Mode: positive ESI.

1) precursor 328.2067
very strong (70-100%) | 137.057 [C8H9O2+ (loss of C9H21NO3)], 328.207 [precursor]
strong (30-70%) | 41.038 [C3H5+], 43.017 [C2H3O+], 45.034 [C2H5O+], 60.080 [C3H10N+], 85.027 [C4H5O2+], 103.053 [C8H7+], 122.035, 151.109 [C10H15O+ (loss of C7H15NO4)], 163.073 [C10H11O2+ (loss of C7H19NO3)], 167.106 [C10H15O2+ (loss of C7H15NO3)]
medium (10-30%) | 103.085, 105.068 [C8H9+], 111.042 [C6H7O2+], 111.075, 123.040, 128.060, 131.049 [C9H7O+ (loss of C8H23NO4)], 133.100 [C10H13+ (loss of C7H17NO5)], 195.079, 293.149
Result: Best ion formula, uncertain: C17H30NO5+. A better scan would help confirm this. Confidence 0.68. Observed at 7.4 min. Collision energy 20.

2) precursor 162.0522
very strong (70-100%) | 51.022 [C4H3+ (loss of C5H5NO2)], 91.052 [C7H7+ (loss of C2HNO2)], 103.050
strong (30-70%) | 69.060
medium (10-30%) | 59.058
Result: Best ion formula, uncertain: C9H8NO2+. A better scan would help confirm this. Confidence 0.80. Observed at 7.4 min. Collision energy 20.

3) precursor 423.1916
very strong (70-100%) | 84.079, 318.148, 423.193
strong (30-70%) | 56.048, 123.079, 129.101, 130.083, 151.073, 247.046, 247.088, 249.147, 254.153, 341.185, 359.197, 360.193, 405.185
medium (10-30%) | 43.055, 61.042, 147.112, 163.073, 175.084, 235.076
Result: Neutral losses: H2O to 405.185. By mass alone: 84.079 C5H10N+, 56.048 C3H6N+, 43.055 C3H7+. Formula: undetermined. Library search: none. Observed at 7.4 min. Collision energy 20.

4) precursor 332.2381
very strong (70-100%) | 85.026 [C4H5O2+], 332.239 [precursor]
strong (30-70%) | 57.032 [C3H5O+], 60.080 [C3H10N+], 255.158 [C14H23O4+ (loss of C3H11NO)]
medium (10-30%) | 41.038 [C3H5+], 55.054 [C4H7+], 69.069 [C5H9+], 123.043 [C7H7O2+], 130.064 [C9H8N+], 157.085 [C8H13O3+ (loss of C9H21NO2)], 256.160
weak (0-10%) | 45.057, 66.045, 73.063 [C4H9O+], 86.032, 119.073, 126.018 [C5H4NO3+], 145.061, 153.125, 176.067, 271.162
Result: Best ion formula, uncertain: C17H34NO5+. A better scan would help confirm this. Confidence 0.77. Observed at 7.4 min. Collision energy 20.

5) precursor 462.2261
very strong (70-100%) | 286.198 [C15H28NO4+ (loss of C6H8O6)], 462.225 [precursor]
medium (10-30%) | 85.027 [C4H5O2+], 227.126 [C12H19O4+], 285.072, 287.084
weak (0-10%) | 57.033 [C3H5O+], 60.079 [C3H10N+], 61.027 [C2H5O2+], 86.031, 128.068 [C6H10NO2+], 144.098, 159.024, 199.093 [C10H15O4+], 207.101 [C12H15O3+], 229.047 [C13H9O4+], 273.157, 276.969, 285.059, 286.140, 287.198, 288.202
Result: Best ion formula, uncertain: C21H36NO10+. A better scan would help confirm this. Confidence 0.76. Observed at 7.4 min. Collision energy 20.

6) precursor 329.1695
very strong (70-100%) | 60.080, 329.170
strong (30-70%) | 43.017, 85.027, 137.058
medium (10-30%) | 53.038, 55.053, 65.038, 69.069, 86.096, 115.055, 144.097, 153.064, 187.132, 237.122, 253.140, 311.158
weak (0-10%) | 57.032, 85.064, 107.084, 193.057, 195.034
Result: Neutral losses: H2O to 311.158. Candidate ion formulas, none certain: C15H25N2O6+ 0.69. If right, neutral C15H24N2O6, [M+H]+. Under C15H25N2O6+: main product ions: 311.158 C15H23N2O5+, 237.122 C12H17N2O3+, 187.132 C10H19O3+, 153.064 C7H9N2O2+, 137.058 C8H9O2+, 115.055 C9H7+, 107.084 C8H11+, 86.096 C5H12N+, 85.064 C5H9O+, 85.027 C4H5O2+, 69.069 C5H9+, 65.038 C5H5+, 60.080 C3H10N+, 57.032 C3H5O+, 55.053 C4H7+, 53.038 C4H5+, 43.017 C2H3O+. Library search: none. Observed at 7.4 min. Collision energy 20.

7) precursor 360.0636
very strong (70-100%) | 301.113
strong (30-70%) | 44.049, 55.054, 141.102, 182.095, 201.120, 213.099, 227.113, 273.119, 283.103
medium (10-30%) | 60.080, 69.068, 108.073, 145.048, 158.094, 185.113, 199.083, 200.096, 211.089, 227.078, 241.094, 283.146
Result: By mass alone: 69.068 C5H9+, 60.080 C3H10N+, 55.054 C4H7+, 44.049 C2H6N+. Formula: undetermined. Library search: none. Observed at 7.5 min. Collision energy 20.

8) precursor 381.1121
very strong (70-100%) | 205.084 [C12H13O3+ (loss of C6H8O6)]
strong (30-70%) | 43.017 [C2H3O+]
medium (10-30%) | 206.087, 381.110
weak (0-10%) | 73.026 [C3H5O2+], 141.068 [C11H9+], 207.063 [C11H11O4+ (loss of C7H10O5)]
Result: Best ion formula, uncertain: C18H21O9+. Confidence 0.68. Observed at 7.5 min. Collision energy 20.

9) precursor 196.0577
very strong (70-100%) | 65.038 [C5H5+ (loss of C4H5NO4)], 121.027 [C7H5O2+ (loss of C2H5NO2)]
strong (30-70%) | 53.038 [C4H5+ (loss of C5H5NO4)], 122.029, 147.066, 149.053
medium (10-30%) | 45.978, 55.018 [C3H3O+ (loss of C6H7NO3)], 57.032 [C3H5O+ (loss of C6H5NO3)], 58.993, 77.035, 102.044
weak (0-10%) | 69.068, 111.904, 151.003
Result: Best ion formula, uncertain: C9H10NO4+. Confidence 0.76. Observed at 7.5 min. Collision energy 20.
Chance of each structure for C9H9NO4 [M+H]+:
  19% 4-Hydroxyhippuric acid, O=C(O)CNC(=O)c1ccc(O)cc1
  81% other

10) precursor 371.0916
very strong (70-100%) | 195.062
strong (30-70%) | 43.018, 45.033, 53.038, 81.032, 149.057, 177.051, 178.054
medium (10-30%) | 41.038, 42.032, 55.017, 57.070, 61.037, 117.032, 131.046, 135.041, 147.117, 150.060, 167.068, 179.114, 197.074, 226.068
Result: Neutral losses: C6H8O6 to 195.062. By mass alone: 57.070 C4H9+, 55.017 C3H3O+, 45.033 C2H5O+, 43.018 C2H3O+, 42.032 C2H4N+, 41.038 C3H5+. Formula: undetermined. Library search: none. Observed at 7.5 min. Collision energy 20.

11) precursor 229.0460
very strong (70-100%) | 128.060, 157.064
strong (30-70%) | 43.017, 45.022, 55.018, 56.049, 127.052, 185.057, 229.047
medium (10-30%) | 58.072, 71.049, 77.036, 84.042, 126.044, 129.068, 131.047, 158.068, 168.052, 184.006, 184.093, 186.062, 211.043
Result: Best ion formula, uncertain: C13H9O4+. A better scan would help confirm this. Observed at 7.5 min. Collision energy 20.

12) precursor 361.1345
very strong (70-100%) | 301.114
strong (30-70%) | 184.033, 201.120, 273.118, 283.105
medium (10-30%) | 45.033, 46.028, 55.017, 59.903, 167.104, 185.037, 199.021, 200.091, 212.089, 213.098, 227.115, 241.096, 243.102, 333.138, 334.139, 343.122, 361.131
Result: Neutral losses: H2O to 343.122, CO to 333.138, C2H4O2 to 301.114. By mass alone: 55.017 C3H3O+, 45.033 C2H5O+. Formula: undetermined. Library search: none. Observed at 7.5 min. Collision energy 20.

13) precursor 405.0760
very strong (70-100%) | 229.046 [C13H9O4+ (loss of C6H8O6)]
strong (30-70%) | 157.062 [C11H9O+]
medium (10-30%) | 141.016 [C6H5O4+], 185.058 [C12H9O2+], 230.048
weak (0-10%) | 43.017 [C2H3O+], 43.053 [C3H7+], 45.034 [C2H5O+], 88.049, 121.060, 128.059, 129.066, 131.048 [C9H7O+], 149.094, 158.066, 167.047 [C12H7O+], 212.144, 230.076, 234.148
Result: C19H17O10+; most likely C19H16O10 as [M+H]+. No structure assigned. A better scan would help confirm this. Confidence 0.74. Observed at 7.5 min. Collision energy 20.
Chance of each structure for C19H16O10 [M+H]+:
  9% O=C(O)C1OC(Oc2ccc3c(c2)oc(=O)c2cc(O)ccc23)C(O)C(O)C1O
  7% O=C(O)C1OC(Oc2ccc3c(c2)oc(=O)c2ccc(O)cc23)C(O)C(O)C1O
  7% O=C(O)C1OC(Oc2ccc3c(=O)oc4cc(O)ccc4c3c2)C(O)C(O)C1O
  4% urolithin A 8-O-glucuronide, O=C(O)C1OC(Oc2ccc3c(c2)c(=O)oc2cc(O)ccc23)C(O)C(O)C1O
  73% other

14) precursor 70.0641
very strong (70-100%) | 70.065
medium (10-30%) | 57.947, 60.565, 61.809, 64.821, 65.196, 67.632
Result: Composition C4H8N+; not identified further. A better scan would help confirm this. Observed at 7.5 min. Collision energy 20.

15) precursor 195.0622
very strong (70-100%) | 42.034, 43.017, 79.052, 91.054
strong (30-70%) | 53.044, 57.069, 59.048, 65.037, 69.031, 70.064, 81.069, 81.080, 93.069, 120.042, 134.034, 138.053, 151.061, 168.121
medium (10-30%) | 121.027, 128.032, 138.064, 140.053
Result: By mass alone: 59.048 C3H7O+, 57.069 C4H9+, 43.017 C2H3O+, 42.034 C2H4N+. Formula: undetermined. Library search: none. Observed at 7.5 min. Collision energy 20.

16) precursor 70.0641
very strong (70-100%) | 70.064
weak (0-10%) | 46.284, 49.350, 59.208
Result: Composition C4H8N+; not identified further. A better scan would help confirm this. Observed at 7.5 min. Collision energy 20.

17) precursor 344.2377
very strong (70-100%) | 344.238 [precursor]
medium (10-30%) | 60.080 [C3H10N+], 85.028 [C4H5O2+], 123.115 [C9H15+], 267.155 [C15H23O4+ (loss of C3H11NO)]
weak (0-10%) | 43.017 [C2H3O+], 57.033 [C3H5O+], 61.083, 67.053 [C5H7+], 69.069 [C5H9+], 81.069 [C6H9+], 86.030, 105.067, 121.100 [C9H13+], 124.117, 131.031 [C5H7O4+], 136.117, 144.099 [C7H14NO2+], 147.115 [C11H15+ (loss of C7H19NO5)], 150.052, 165.126 [C11H17O+ (loss of C7H17NO4)], 199.178
Result: Tentatively the lipid CAR 11:1;O (C18H33NO5, [M+H]+). Confidence 0.65. Observed at 7.5 min. Collision energy 20.

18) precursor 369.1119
very strong (70-100%) | 177.052 [C10H9O3+ (loss of C7H12O6)]
medium (10-30%) | 117.031, 145.026 [C9H5O2+], 149.058 [C9H9O2+], 178.056
weak (0-10%) | 41.038 [C3H5+], 43.054 [C3H7+], 53.037 [C4H5+], 60.080, 89.038 [C7H5+], 121.063 [C8H9O+], 134.034, 193.048 [C10H9O4+ (loss of C7H12O5)], 195.060, 195.098, 199.021 [C8H7O6+ (loss of C9H14O3)]
Result: Tentatively 3-O-Feruloylquinic acid, COc1cc(C=CC(=O)OC2CC(O)(C(=O)O)CC(O)C2O)ccc1O or a related isomer (C17H20O9, [M+H]+). Confidence 0.69. The spectrum may be mixed. Observed at 7.5 min. Collision energy 20.
Chance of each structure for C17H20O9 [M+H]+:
  35% 3-O-Feruloylquinic acid, COc1cc(C=CC(=O)OC2CC(O)(C(=O)O)CC(O)C2O)ccc1O
  14% 4-Feruloylquinic acid, COc1cc(C=CC(=O)OC2C(O)CC(O)(C(=O)O)CC2O)ccc1O
  51% other

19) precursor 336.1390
very strong (70-100%) | 85.027 [C4H5O2+], 277.066 [C14H13O6+ (loss of C3H9N)]
strong (30-70%) | 43.017 [C2H3O+], 60.080 [C3H10N+], 125.022 [C6H5O3+], 144.042 [C9H6NO+ (loss of C8H16O5)], 175.035, 193.046 [C10H9O4+ (loss of C7H13NO2)], 336.142 [precursor]
medium (10-30%) | 44.049 [C2H6N+], 55.017 [C3H3O+], 57.032 [C3H5O+], 58.065 [C3H8N+], 60.088, 61.083, 91.053 [C7H7+], 109.049 [C3H9O4+], 128.068, 144.098, 162.051, 189.992, 302.169
Result: Best ion formula, uncertain: C17H22NO6+. A better scan would help confirm this. Confidence 0.77. Observed at 7.5 min. Collision energy 20.

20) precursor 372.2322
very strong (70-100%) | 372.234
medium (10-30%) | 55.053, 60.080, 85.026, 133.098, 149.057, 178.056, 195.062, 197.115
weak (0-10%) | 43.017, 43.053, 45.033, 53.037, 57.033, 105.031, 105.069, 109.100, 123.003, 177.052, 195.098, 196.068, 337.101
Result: By mass alone: 60.080 C3H10N+, 57.033 C3H5O+, 55.053 C4H7+, 45.033 C2H5O+, 43.053 C3H7+, 43.017 C2H3O+. Formula: undetermined. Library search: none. Observed at 7.5 min. Collision energy 20.

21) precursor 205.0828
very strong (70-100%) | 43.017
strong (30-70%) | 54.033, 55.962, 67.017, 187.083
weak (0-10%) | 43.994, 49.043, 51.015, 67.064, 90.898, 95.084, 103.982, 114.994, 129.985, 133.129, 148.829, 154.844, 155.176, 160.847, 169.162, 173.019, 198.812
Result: By mass alone: 54.033 C3H4N+, 43.017 C2H3O+. Formula: undetermined. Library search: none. Observed at 7.5 min. Collision energy 20.

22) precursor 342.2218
very strong (70-100%) | 342.222 [precursor]
strong (30-70%) | 60.080 [C3H10N+]
medium (10-30%) | 85.027 [C4H5O2+], 121.099 [C9H13+], 135.115 [C10H15+], 163.109 [C11H15O+ (loss of C7H17NO4)], 181.120 [C11H17O2+ (loss of C7H15NO3)]
weak (0-10%) | 43.017 [C2H3O+], 71.049 [C4H7O+], 81.068 [C6H9+], 95.084 [C7H11+], 97.064 [C6H9O+], 119.084 [C9H11+], 123.115 [C9H15+], 139.108, 144.100 [C7H14NO2+ (loss of C11H18O3)], 145.099 [C11H13+ (loss of C7H19NO5)], 153.125 [C10H17O+ (loss of C8H15NO4)], 182.124, 199.176, 267.154, 283.148
Result: Best ion formula, uncertain: C18H32NO5+. Confidence 0.60. Observed at 7.5 min. Collision energy 20.

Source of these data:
Organism: Homo sapiens
Acquired on: Bruker TIMS tof MS
Study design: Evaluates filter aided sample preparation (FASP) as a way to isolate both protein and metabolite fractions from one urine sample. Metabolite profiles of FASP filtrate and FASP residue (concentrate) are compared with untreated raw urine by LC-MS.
Run details: extract: untreated raw urine; material: urine; chromatography: Reversed phase; Bruker Intensity Solo 1.8 C18-2 (2.1 × 100 mm 1.8 μm 90 Å); factor: Metabolite peak Area; sample source: Urine
Data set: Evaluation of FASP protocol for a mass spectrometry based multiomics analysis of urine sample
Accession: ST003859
